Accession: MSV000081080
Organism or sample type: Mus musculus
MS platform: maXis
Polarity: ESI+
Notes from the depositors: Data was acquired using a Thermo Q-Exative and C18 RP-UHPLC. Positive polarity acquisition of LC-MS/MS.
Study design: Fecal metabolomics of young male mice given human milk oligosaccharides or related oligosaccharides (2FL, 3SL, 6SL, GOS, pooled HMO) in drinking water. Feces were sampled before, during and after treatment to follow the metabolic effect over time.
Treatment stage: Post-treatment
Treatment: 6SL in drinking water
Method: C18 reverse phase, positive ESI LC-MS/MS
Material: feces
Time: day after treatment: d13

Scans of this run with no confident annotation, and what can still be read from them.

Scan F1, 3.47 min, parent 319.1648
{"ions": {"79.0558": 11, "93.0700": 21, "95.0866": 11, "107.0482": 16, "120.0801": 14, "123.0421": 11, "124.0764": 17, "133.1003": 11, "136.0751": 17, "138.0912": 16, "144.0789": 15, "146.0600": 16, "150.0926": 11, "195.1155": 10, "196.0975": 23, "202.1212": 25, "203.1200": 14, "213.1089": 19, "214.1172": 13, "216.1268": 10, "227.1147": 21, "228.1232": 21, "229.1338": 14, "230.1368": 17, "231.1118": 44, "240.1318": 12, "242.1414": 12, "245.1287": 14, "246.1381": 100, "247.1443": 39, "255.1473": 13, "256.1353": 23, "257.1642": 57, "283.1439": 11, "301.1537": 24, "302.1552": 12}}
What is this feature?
Fragments: 257.1642 C16H21N2O+, 231.1118 C13H15N2O2+, 202.1212 C13H16NO+. Ion formula probably C17H23N2O4+.

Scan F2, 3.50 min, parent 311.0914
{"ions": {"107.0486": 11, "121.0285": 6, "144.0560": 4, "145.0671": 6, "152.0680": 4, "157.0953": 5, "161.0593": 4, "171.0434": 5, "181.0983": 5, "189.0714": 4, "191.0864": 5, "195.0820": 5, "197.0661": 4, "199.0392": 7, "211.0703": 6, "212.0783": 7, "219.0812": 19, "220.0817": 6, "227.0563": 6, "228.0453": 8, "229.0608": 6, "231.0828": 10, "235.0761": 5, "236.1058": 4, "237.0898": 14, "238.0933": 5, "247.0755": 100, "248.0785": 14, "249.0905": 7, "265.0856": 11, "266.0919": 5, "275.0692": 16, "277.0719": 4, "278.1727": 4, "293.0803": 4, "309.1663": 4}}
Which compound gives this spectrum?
Fragment formulas: 247.0755 C17H11O2+, 219.0812 C16H11O+. Likely formula C18H14O5 ([M+H]+, ion C18H15O5+).

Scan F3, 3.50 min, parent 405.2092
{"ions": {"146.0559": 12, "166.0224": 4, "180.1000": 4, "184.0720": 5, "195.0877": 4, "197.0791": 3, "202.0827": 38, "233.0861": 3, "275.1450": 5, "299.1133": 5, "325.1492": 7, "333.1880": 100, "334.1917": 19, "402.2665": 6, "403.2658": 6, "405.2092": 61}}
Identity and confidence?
Likely formula C17H34O9 ([M+Na]+, ion C17H34NaO9+). This scan alone may not settle the call.
Possible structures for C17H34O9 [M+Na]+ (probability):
- 0.19 CCOCCOCCOCCOCCOCCOCCOCCC(=O)O
- 0.81 something else

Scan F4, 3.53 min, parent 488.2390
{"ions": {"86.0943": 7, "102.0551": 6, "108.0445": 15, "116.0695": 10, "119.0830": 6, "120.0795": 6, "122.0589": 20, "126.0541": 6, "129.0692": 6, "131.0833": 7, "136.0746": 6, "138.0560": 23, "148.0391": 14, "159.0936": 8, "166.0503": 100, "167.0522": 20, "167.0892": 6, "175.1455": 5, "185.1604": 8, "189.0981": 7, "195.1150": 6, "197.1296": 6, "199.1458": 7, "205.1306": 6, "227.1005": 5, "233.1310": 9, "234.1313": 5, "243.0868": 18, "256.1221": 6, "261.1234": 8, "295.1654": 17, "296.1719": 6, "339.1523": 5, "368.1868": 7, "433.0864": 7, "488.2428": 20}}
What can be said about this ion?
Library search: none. No confident formula. Low-mass fragments fit 129.0692 C10H9+, 116.0695 C5H10NO2+, 108.0445 C6H6NO+, 102.0551 C4H8NO2+.

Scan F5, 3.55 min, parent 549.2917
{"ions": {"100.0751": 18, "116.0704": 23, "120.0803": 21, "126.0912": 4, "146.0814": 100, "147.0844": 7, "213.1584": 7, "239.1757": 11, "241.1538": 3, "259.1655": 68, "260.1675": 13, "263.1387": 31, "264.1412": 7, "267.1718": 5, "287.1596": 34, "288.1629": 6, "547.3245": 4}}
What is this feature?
Ion formula probably C27H41N4O8+.

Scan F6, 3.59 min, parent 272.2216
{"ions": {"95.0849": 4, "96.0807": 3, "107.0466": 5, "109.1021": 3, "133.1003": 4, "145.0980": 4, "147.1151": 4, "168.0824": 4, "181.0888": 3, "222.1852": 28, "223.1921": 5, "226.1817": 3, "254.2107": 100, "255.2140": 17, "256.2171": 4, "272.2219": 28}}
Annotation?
Assigned ions: 254.2107 C15H28NO2+, 222.1852 C14H24NO+, 95.0849 C7H11+. [M+H]+ of C15H29NO3; best candidate, uncertain: COC(=O)CCCCCCCC1CCC(O)C(C)N1.
Possible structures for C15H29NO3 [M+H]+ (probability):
- 0.50 COC(=O)CCCCCCCC1CCC(O)C(C)N1
- 0.50 something else

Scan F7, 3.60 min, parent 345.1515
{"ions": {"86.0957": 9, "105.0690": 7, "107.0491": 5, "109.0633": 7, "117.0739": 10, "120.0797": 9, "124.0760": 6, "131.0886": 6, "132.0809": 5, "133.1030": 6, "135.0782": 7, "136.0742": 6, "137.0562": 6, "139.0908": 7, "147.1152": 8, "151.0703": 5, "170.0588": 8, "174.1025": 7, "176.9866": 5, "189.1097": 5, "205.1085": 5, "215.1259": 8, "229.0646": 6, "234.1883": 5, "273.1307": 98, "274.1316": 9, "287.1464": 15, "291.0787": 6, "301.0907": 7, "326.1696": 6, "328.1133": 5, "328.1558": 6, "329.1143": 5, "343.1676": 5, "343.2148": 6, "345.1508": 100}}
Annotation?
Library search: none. No confident formula. Low-mass fragments fit 132.0809 C9H10N+, 124.0760 C7H10NO+, 105.0690 C8H9+, 86.0957 C5H12N+.

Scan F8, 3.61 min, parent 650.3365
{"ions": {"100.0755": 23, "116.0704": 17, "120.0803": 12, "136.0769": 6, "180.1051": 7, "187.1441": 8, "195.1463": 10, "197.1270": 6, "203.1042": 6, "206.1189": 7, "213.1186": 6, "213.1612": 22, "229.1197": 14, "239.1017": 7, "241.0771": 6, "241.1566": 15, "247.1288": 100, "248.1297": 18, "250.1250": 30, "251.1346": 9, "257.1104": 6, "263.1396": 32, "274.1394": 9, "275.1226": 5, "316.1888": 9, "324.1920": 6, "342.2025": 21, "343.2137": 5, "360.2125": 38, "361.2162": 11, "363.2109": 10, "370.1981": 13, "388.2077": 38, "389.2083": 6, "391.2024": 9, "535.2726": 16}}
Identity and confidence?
Fragments: 388.2077 C17H30N3O7+, 360.2125 C16H30N3O6+, 342.2025 C16H28N3O5+, 263.1396 C14H19N2O3+, 247.1288 C10H19N2O5+, 100.0755 C5H10NO+. Likely formula C31H47N5O10 ([M+H]+, ion C31H48N5O10+). Likely class: Carboxylic acids and derivatives.

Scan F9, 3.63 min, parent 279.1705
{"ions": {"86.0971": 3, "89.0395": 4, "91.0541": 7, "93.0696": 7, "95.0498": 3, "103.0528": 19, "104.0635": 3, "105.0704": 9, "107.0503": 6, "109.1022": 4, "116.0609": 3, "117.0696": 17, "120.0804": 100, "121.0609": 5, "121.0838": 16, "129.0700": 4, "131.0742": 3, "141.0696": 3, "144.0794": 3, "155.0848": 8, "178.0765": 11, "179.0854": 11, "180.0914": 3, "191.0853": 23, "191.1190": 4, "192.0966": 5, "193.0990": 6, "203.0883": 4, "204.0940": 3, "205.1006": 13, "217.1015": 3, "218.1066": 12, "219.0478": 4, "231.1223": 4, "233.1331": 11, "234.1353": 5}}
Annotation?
Fragment formulas: 120.0804 C8H10N+, 117.0696 C9H9+. [M+H]+ of C15H22N2O3; a weak lead is Phenylalanylisoleucine, CCC(C)C(NC(=O)C(N)Cc1ccccc1)C(=O)O or something close to it. Likely class: Carboxylic acids and derivatives.

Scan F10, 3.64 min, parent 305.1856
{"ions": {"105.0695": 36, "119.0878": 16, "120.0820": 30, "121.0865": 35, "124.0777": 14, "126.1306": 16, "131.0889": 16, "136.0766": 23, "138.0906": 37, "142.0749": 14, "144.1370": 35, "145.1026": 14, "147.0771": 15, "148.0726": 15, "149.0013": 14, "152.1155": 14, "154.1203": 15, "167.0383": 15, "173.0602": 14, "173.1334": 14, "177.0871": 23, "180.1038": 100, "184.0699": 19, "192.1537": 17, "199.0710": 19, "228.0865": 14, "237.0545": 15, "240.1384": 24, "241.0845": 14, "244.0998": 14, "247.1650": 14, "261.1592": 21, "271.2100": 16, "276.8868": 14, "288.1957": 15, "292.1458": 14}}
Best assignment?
Fragments: 138.0906 C8H12NO+, 121.0865 C5H13O3+, 105.0695 C8H9+. Ion formula probably C17H25N2O3+. Much of the strong signal is not assigned to this ion.

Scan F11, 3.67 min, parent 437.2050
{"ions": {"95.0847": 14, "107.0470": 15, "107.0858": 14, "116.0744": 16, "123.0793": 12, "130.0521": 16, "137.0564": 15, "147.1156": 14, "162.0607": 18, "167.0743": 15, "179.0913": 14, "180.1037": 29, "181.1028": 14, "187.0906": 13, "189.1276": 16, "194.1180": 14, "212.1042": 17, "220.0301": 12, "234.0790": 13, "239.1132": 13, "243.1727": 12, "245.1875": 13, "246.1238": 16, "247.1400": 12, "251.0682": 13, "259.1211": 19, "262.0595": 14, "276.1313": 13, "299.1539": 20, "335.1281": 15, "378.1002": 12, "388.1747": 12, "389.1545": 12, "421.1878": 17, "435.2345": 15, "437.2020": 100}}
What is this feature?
Ion formula probably C23H30N2NaO5+. This ion alone may not settle the call.

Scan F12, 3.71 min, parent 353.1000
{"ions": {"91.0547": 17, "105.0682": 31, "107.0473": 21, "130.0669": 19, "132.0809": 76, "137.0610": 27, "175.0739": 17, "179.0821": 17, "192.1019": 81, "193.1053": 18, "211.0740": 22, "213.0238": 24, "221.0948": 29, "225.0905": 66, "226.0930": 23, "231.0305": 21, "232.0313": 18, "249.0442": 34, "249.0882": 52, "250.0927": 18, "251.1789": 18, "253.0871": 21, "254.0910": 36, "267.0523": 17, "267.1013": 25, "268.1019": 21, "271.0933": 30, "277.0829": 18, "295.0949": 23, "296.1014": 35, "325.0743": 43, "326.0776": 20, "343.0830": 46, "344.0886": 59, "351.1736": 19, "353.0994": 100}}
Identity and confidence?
Ion formula probably C18H18NaO6+. This scan alone may not settle the call.

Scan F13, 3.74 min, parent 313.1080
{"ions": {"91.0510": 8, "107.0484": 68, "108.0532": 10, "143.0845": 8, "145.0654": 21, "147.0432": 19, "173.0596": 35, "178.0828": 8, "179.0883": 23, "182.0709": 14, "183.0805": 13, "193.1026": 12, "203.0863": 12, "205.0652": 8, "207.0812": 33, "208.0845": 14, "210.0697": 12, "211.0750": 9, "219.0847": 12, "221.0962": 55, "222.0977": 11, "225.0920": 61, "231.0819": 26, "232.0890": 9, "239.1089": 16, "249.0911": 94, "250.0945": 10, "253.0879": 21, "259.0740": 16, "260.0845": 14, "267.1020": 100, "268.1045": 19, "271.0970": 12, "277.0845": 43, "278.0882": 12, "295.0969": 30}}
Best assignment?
Main product ions: 267.1020 C17H15O3+, 249.0911 C17H13O2+, 225.0920 C15H13O2+, 107.0484 C7H7O+. Likely formula C18H16O5 ([M+H]+, ion C18H17O5+).

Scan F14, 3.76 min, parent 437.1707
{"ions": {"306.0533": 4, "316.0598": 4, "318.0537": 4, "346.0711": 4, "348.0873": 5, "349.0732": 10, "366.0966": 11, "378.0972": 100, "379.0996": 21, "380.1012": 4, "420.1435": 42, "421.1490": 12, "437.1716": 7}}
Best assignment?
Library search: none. Formula candidates: C24H25N2O6+ 0.82. If C24H25N2O6+: main product ions: 420.1435 C24H22NO6+, 378.0972 C21H16NO6+, 366.0966 C20H16NO6+, 348.0873 C20H14NO5+. Losses from the precursor: NH3 to 420.1435, C3H9N to 378.0972.

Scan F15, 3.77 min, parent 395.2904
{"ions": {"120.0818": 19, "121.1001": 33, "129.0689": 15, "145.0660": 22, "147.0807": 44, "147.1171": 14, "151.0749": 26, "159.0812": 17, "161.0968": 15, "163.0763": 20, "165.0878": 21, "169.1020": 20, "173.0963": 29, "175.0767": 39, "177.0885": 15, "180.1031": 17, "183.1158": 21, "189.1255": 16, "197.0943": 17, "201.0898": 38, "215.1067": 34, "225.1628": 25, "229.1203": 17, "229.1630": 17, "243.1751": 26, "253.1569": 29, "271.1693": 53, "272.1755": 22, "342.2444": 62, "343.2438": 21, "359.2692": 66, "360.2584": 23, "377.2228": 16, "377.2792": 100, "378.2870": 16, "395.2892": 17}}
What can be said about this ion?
Assigned ions: 377.2792 C22H37N2O3+, 359.2692 C22H35N2O2+, 342.2444 C22H32NO2+, 215.1067 C14H15O2+, 201.0898 C13H13O2+, 147.0807 C10H11O+. Likely formula C22H38N2O4 ([M+H]+, ion C22H39N2O4+).
Possible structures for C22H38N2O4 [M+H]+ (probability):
- 0.10 CCCCCC(O)C=CC1C(O)CC(=O)C1CC=CCC(=O)NCCCCN (in silico)
- 0.90 something else

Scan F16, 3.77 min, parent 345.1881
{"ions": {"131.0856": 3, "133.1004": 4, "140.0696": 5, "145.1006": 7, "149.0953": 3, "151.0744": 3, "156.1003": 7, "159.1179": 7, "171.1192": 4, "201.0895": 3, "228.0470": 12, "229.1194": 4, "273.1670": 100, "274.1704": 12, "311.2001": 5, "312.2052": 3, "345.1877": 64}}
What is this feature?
Likely formula C15H30O7 ([M+Na]+, ion C15H30NaO7+). This scan alone may not settle the call.
Possible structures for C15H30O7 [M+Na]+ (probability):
- 0.18 CC(O)COC(C)COC(C)COC(C)COCCC(=O)O
- 0.10 CC(O)COC(C)COC(C)COC(C)COC(C)C(=O)O (in silico)
- 0.06 CCCCOCCOCCOCCOCCOCCC(=O)O
- 0.66 something else
